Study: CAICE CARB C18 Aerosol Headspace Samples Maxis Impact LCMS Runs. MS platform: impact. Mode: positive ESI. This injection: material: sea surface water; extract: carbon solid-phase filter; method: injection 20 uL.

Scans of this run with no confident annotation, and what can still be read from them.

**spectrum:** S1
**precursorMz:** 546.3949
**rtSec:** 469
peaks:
133.0835 48
133.9836 13
147.0797 14 C10H11O+
165.0913 37 C10H13O2+
177.1110 21
209.1163 13 C12H17O3+
210.1234 17
211.1177 13 C8H19O6+
242.8487 20
247.2074 71 C17H27O+
248.2173 34
291.2318 100 C19H31O2+
308.8279 14
315.1712 18
335.2576 18
372.2335 14
403.2352 40 C20H35O8+
529.3735 39 C29H53O8+ (loss of NH3)
Interpretation: Likely formula C29H52O8 ([M+NH4]+, ion C29H56NO8+).
Chance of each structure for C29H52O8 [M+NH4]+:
  CCCCCCCCCc1ccc(OCCOCCOCCOCCOCCOCCOCCO)cc1 (38%)
  CCCCCCCCCc1ccccc1OCCOCCOCCOCCOCCOCCOCCO (7%)
  CC(C)CCCCCCc1ccccc1OCCOCCOCCOCCOCCOCCOCCO (4%)
  something else (51%)

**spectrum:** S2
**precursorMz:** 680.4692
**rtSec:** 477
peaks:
228.9847 10
262.9743 9
268.9992 8
432.8813 7
439.2045 15 C26H32O4P+
440.2109 13
495.2653 67 C30H40O4P+
496.2695 17
497.2622 9
551.3265 100 C34H48O4P+
552.3325 42
553.3289 8
607.3909 61 C38H56O4P+ (loss of C4H11N)
608.3984 28
610.3911 8
663.4495 39 C42H64O4P+ (loss of NH3)
664.4560 26 C41H63NO4P+ (loss of CH4)
665.4653 9
Interpretation: Tentative composition C42H67NO4P+. Likely class: Organic phosphoric acids and derivatives.

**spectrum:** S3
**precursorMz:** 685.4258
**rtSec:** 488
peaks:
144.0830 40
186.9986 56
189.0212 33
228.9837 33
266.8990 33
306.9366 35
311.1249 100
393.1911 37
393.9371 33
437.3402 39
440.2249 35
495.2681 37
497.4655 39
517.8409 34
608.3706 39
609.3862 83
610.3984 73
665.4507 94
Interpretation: Tentative composition C42H63NaO4P+. Another ion of the same compound would help confirm this.

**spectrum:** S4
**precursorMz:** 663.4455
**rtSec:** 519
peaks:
104.9929 33
186.9973 16
269.0025 18
348.9019 11
365.1512 11
383.1452 12 C22H24O4P+
439.2060 61 C26H32O4P+
440.2054 11
441.2079 12
495.2651 100 C30H40O4P+
496.2751 41
497.2693 9
551.3298 41 C34H48O4P+
552.3300 43
607.3935 48 C38H56O4P+ (loss of C4H8)
608.3937 32
622.0283 35
663.4548 32 precursor
Interpretation: Likely formula C42H63O4P ([M+H]+, ion C42H64O4P+).
Chance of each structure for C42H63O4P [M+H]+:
  Tris(2,4-di-tert-butylphenyl)phosphate, CC(C)(C)c1ccc(OP(=O)(Oc2ccc(C(C)(C)C)cc2C(C)(C)C)Oc2ccc(C(C)(C)C)cc2C(C)(C)C)c(C(C)(C)C)c1 (21%)
  tris(2,6-ditert-butylphenyl) phosphate, CC(C)(C)c1cccc(C(C)(C)C)c1OP(=O)(Oc1c(C(C)(C)C)cccc1C(C)(C)C)Oc1c(C(C)(C)C)cccc1C(C)(C)C (3%)
  something else (76%)

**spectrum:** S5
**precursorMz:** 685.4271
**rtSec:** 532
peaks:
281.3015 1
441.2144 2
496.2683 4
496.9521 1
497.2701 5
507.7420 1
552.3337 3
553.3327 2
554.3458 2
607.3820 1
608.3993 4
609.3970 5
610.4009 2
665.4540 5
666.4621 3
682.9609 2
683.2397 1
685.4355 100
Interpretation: Tentative composition C42H63NaO4P+. Another ion of the same compound would help confirm this.

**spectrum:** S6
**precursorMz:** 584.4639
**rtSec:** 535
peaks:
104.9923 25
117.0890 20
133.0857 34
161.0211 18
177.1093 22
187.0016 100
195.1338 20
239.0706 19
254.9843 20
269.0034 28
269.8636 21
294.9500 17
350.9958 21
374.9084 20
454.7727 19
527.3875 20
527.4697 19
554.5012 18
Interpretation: Tentative composition C30H66NO9+. This scan alone may not settle the call. Some main peaks are unassigned, so the spectrum may be mixed.

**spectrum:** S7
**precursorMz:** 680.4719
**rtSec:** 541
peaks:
269.0014 6
307.1089 3
383.1339 3
439.2038 32 C26H32O4P+
440.2126 9
441.2036 3
495.2665 100 C30H40O4P+
496.2715 36
497.2743 10
551.3287 81 C34H48O4P+
552.3307 27
553.3337 7
607.3914 76 C38H56O4P+ (loss of C4H11N)
608.3945 35
609.3958 9
663.4533 52 C42H64O4P+ (loss of NH3)
664.4569 20
665.4630 7
Interpretation: Tentative composition C42H67NO4P+. Likely class: Organic phosphoric acids and derivatives.

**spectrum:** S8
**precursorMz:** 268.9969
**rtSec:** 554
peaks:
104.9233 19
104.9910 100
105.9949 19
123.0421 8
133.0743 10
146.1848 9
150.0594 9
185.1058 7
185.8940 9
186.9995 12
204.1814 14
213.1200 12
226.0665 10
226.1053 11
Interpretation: Probably not a sample metabolite as such: salt cluster ion, C6H9O6Na4+. This scan alone may not settle the call.

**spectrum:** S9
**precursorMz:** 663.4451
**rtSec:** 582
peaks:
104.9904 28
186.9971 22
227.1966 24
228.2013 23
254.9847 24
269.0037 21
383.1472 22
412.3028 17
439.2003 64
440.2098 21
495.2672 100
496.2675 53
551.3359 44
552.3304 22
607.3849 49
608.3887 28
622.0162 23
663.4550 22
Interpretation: Composition C42H64O4P+; not identified further. This scan alone may not settle the call.

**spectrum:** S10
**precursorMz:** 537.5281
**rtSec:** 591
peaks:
183.1116 10
221.1332 9
250.1957 9
254.2570 9
266.8882 12
269.0020 9
281.2956 22 C18H37N2+
282.1932 9
282.2820 100 C18H36NO+
283.2857 26
286.1453 9
299.3037 30 C18H39N2O+
300.3156 14
325.2239 9
371.1686 13
394.8109 10
419.2928 9
476.3630 9
Interpretation: Tentatively N-[2-(hexadecanoylamino)ethyl]hexadecanamide, CCCCCCCCCCCCCCCC(=O)NCCNC(=O)CCCCCCCCCCCCCCC or a related isomer (C34H68N2O2, [M+H]+). This scan alone may not settle the call.
Chance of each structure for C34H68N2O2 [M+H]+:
  N-[2-(hexadecanoylamino)ethyl]hexadecanamide, CCCCCCCCCCCCCCCC(=O)NCCNC(=O)CCCCCCCCCCCCCCC (68%)
  something else (32%)

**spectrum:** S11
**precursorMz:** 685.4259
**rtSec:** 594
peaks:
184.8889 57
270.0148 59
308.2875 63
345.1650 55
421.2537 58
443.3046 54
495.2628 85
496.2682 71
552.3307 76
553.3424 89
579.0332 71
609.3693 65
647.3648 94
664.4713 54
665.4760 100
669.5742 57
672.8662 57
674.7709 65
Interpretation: Tentative composition C42H63NaO4P+. Another ion of the same compound would help confirm this.

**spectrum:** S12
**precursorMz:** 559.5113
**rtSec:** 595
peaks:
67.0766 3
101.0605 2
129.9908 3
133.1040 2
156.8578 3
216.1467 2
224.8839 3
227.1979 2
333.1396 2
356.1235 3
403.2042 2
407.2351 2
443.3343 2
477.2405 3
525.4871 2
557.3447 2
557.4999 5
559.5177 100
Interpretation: Tentative composition C34H68N2NaO2+. Another ion of the same compound would help confirm this.

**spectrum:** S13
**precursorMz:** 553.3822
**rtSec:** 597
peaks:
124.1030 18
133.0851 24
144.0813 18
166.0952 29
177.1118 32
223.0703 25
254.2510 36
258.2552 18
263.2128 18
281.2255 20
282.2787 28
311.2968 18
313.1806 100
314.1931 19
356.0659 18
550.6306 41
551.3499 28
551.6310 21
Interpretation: Tentative composition C30H58NaO5S+. This scan alone may not settle the call.

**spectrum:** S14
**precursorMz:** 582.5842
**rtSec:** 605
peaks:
107.0748 3
108.0813 5 C7H10N+
122.0964 5 C8H12N+
123.1028 5
184.8880 4
202.2026 3
281.1017 4
281.2954 20 C18H37N2+
282.2825 100 C18H36NO+
283.2843 16
299.3077 33 C18H39N2O+
300.3128 5
349.9022 3
371.1877 3
519.5113 4
537.5352 18 C34H69N2O2+ (loss of C2H7N)
538.5381 7
539.5432 6
Interpretation: Tentatively N-[2-(hexadecanoylamino)ethyl]octadecanamide, CCCCCCCCCCCCCCCCCC(=O)NCCNC(=O)CCCCCCCCCCCCCCC or a related isomer (C36H72N2O2, [M+NH4]+). This scan alone may not settle the call.
Chance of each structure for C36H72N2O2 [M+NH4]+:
  N-[2-(hexadecanoylamino)ethyl]octadecanamide, CCCCCCCCCCCCCCCCCC(=O)NCCNC(=O)CCCCCCCCCCCCCCC (66%)
  something else (34%)

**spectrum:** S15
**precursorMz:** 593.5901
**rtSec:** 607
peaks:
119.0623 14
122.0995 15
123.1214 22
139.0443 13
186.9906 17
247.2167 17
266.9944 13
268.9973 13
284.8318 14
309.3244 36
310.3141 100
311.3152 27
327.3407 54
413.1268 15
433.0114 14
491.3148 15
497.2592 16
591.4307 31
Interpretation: Tentative composition C38H77N2O2+. This scan alone may not settle the call. Some main peaks are unassigned, so the spectrum may be mixed.

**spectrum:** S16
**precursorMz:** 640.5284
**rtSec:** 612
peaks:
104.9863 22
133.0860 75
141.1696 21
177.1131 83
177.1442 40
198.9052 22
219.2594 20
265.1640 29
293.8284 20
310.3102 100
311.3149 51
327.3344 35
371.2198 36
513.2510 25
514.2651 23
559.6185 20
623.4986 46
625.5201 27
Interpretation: Tentative composition C34H74NO9+. This scan alone may not settle the call.

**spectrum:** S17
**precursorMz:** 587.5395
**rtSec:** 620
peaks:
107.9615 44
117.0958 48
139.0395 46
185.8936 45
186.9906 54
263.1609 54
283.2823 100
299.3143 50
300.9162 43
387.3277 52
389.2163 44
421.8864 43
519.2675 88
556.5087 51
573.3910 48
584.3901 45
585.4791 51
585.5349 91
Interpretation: Tentative composition C36H72N2NaO2+. Another ion of the same compound would help confirm this. Some main peaks are unassigned, so the spectrum may be mixed.

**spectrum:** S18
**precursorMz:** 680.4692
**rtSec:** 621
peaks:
186.9945 10
194.9595 10
268.9994 12
355.0783 14
429.0782 10
439.2083 15 C26H32O4P+
495.2674 100 C30H40O4P+
496.2712 48
519.2584 27
551.3295 84 C34H48O4P+
552.3323 43
553.3326 21
607.3899 86 C38H56O4P+ (loss of C4H11N)
608.3882 36 C37H55NO4P+ (loss of C5H12)
609.4071 20 C38H58O4P+ (loss of C4H9N)
663.4625 49
664.4597 43
665.4650 12
Interpretation: Tentative composition C42H67NO4P+. This scan alone may not settle the call.

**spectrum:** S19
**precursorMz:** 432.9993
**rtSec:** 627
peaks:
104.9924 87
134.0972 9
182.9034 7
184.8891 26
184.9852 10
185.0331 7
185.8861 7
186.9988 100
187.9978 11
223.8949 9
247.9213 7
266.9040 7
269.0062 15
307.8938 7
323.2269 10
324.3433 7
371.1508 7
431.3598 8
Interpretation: Probably not a sample metabolite as such: salt cluster ion, C10H15O10Na6+. This scan alone may not settle the call.

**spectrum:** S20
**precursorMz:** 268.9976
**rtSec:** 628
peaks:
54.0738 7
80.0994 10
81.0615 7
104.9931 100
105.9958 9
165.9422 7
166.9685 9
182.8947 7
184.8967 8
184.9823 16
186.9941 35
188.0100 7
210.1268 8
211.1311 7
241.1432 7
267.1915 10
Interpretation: Probably not a sample metabolite as such: salt cluster ion, C6H9O6Na4+.

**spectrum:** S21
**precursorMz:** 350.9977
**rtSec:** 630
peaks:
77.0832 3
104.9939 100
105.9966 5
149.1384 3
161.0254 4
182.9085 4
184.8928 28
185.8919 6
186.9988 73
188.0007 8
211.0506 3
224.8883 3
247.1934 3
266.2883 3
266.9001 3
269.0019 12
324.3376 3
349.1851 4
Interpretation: Probably not a sample metabolite as such: salt cluster ion, C8H12O8Na5+. This scan alone may not settle the call.

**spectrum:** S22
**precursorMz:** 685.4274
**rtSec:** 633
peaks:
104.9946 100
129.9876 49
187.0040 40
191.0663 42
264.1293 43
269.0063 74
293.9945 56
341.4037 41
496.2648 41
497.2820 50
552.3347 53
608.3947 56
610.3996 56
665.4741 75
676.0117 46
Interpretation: Tentative composition C42H63NaO4P+. Another ion of the same compound would help confirm this.

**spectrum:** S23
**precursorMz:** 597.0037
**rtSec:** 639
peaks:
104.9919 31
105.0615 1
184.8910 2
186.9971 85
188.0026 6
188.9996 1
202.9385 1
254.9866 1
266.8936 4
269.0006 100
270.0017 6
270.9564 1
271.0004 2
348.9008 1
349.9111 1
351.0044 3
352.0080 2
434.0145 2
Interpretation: Probably not a sample metabolite as such: salt cluster ion, C14H21O14Na8+. This scan alone may not settle the call.

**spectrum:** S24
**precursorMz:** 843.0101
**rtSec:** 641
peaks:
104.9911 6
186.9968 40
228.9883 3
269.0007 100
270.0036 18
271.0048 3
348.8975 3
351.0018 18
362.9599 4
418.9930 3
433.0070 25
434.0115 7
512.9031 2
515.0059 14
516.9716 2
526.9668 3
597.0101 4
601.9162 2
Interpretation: Probably not a sample metabolite as such: salt cluster ion, C20H30O20Na11+. This scan alone may not settle the call.

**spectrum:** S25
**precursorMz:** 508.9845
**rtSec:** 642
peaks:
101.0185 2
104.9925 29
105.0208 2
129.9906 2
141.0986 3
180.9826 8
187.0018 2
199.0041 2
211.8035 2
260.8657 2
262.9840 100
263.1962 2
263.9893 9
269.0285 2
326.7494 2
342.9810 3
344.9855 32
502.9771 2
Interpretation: Reads as inorganic or metal-containing ion.

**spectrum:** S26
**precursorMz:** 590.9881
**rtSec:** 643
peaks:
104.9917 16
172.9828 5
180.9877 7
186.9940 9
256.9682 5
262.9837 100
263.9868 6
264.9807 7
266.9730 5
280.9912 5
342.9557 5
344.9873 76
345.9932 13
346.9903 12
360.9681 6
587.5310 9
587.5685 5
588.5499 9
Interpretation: Reads as inorganic or metal-containing ion.

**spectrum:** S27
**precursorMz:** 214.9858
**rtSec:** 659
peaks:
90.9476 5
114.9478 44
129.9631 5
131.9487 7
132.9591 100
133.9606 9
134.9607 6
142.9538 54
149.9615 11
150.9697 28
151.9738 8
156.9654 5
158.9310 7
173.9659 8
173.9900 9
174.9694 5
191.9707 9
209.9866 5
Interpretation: Reads as inorganic or metal-containing ion.
